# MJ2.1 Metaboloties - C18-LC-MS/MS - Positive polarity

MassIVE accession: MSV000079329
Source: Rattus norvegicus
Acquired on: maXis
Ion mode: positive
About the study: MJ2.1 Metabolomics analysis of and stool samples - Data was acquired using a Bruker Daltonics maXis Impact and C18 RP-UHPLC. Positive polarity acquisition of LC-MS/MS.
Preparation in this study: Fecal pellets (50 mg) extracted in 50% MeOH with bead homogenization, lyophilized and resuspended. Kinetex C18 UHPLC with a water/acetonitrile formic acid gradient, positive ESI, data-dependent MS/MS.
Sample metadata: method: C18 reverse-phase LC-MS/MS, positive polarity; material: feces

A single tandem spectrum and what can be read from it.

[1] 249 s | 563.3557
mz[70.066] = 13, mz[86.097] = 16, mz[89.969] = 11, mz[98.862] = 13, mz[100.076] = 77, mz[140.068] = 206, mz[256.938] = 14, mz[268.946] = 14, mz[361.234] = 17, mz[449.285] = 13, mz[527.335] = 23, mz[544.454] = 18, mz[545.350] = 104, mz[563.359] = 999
Mass differences fit 2 H2O to 527.335. Best ion formula, uncertain: C30H52NaO8+. A better scan would help confirm this.
